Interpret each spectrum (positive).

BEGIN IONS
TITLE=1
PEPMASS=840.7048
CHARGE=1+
823.746 51
822.987 12
805.755 5
595.492 18 C36H67O6+
575.525 26
573.501 6
569.473 16 C34H65O6+
567.469 3
547.487 2
545.478 5
541.512 4
521.455 100 C33H61O4+
519.452 3
311.196 3
285.154 7
267.191 4
END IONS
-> Tentative composition C53H94NO6+. Class: Glycerolipids. Confidence 0.87. tR 26.4 min.

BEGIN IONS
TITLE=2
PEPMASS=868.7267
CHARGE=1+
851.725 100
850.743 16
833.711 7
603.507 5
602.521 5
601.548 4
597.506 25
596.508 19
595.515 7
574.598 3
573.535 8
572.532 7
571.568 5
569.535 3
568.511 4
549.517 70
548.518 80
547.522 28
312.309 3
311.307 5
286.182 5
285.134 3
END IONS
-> The ion is C55H96NO6+. What was isolated is the M+2 isotope of that ion. tR 26.4 min.

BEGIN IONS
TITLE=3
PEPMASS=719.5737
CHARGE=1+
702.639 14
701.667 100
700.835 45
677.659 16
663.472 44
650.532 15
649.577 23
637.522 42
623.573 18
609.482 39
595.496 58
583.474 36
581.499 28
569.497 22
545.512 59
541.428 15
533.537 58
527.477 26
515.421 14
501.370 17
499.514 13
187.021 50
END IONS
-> The ion is C51H75O2+. This scan alone may not settle the call. Some main peaks are unassigned, so the spectrum may be mixed. tR 26.4 min.

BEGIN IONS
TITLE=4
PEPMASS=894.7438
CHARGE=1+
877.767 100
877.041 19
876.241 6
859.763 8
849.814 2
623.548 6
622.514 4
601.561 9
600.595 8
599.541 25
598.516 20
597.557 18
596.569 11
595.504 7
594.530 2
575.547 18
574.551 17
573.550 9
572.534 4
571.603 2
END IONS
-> Tentative composition C57H98NO6+. What was isolated is the M+2 isotope of that ion. tR 26.4 min.

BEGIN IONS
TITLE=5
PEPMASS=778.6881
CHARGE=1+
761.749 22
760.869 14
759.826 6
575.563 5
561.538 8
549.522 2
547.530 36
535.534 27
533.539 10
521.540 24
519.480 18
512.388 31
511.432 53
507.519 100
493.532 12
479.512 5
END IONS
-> The ion is C48H92NO6+. This scan alone may not settle the call. tR 26.4 min.

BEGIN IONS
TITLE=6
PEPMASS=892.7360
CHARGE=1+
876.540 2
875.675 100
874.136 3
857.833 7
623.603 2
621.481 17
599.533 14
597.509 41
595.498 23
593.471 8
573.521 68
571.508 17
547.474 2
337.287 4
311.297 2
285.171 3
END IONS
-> Tentative composition C57H98NO6+. tR 26.5 min.

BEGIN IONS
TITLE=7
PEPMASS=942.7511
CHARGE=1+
925.724 56 C61H97O6+ (loss of NH3)
907.851 4
647.506 10
645.522 3
643.512 9
625.586 5
624.304 3
623.542 100 C45H69N+•
621.537 56 C46H69+
597.525 4
595.529 2
361.262 3
339.269 13 C24H35O+
337.230 3
335.281 3
287.253 3
285.163 4
269.299 3
267.157 4
END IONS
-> Tentative composition C61H100NO6+. Confidence 0.79. tR 26.5 min.

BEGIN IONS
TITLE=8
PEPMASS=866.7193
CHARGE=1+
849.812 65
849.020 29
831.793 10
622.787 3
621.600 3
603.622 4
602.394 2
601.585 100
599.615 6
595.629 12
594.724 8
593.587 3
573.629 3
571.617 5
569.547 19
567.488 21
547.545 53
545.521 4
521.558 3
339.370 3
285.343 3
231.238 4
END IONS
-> Tentative composition C55H96NO6+. tR 26.5 min.

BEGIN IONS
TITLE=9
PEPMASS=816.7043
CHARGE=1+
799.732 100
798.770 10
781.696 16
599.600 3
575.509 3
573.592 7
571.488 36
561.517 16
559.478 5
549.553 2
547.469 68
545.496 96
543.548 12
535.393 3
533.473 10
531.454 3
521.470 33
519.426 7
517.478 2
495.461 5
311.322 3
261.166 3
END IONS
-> Tentative composition C51H94NO6+. tR 26.5 min.

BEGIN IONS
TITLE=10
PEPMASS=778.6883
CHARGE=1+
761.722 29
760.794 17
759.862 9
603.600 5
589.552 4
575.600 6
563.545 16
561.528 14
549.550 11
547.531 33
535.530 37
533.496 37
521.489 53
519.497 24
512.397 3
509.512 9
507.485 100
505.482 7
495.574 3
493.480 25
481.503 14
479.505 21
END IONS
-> Tentative composition C48H92NO6+. This scan alone may not settle the call. tR 26.6 min.

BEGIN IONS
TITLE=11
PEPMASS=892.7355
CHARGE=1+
875.758 94
875.018 19
857.709 10
627.559 18 C41H73NO3+•
621.440 19
619.497 19 C41H65NO3+•
611.525 8
609.509 6 C37H69O6+
599.531 9
597.496 32
595.581 11 C42H75O+
593.467 8
575.559 8
573.502 100 C41H65O+
571.501 25
569.545 9
565.411 4
547.487 44 C39H63O+
313.243 5
311.224 5
285.143 5
267.138 4 C18H19O2+
END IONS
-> Tentative composition C57H98NO6+. Class: Glycerolipids. Confidence 0.84. tR 26.6 min.

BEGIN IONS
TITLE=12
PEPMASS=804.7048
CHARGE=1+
787.726 35
786.904 7
769.791 5
573.471 5
561.502 9
559.476 11
549.517 3
547.452 55
545.447 9
535.467 7
533.476 100 C31H65O6+
531.452 5
521.580 6
519.502 10
509.477 5
507.432 4
END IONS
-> Tentative composition C50H94NO6+. tR 26.7 min.

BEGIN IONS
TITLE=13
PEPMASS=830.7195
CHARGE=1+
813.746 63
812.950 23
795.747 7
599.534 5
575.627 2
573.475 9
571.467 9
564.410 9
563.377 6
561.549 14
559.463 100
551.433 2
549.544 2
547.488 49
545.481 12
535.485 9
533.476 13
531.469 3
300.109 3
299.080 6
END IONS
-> Tentative composition C52H96NO6+. tR 26.7 min.

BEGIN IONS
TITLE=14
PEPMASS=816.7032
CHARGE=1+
799.722 100
798.746 22
781.623 21
575.515 18
573.542 10 C35H73O5+
571.494 14
561.498 7
559.551 13
549.524 84
548.907 5
547.478 70
545.463 67
543.440 36 C35H59O4+
535.469 6 C34H63O4+
533.456 5 C34H61O4+
523.558 4
521.460 22
519.572 7
517.344 6
495.426 7
311.225 4
233.209 4 C13H29O3+
END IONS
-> Tentative composition C51H94NO6+. Class: Glycerolipids. Confidence 0.79. tR 26.7 min.

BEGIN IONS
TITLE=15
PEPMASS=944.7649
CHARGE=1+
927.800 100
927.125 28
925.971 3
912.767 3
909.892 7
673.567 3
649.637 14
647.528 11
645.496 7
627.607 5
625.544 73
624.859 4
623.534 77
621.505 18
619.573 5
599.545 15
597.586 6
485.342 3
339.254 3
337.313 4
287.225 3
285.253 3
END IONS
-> Tentative composition C61H102NO6+. tR 26.7 min.

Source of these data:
Source given for the study: soil microbial community
MS platform: LTQ Orbitrap Velos Pro
Preparation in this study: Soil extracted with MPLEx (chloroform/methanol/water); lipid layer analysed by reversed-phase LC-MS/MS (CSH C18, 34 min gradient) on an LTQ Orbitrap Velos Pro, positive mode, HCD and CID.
Sample metadata: method: LC-MS/MS positive mode, reversed-phase lipidomics; time: 90 min after wet-up; material: arid grassland soil; treatment: rewetting with water to 19% gravimetric water
Study: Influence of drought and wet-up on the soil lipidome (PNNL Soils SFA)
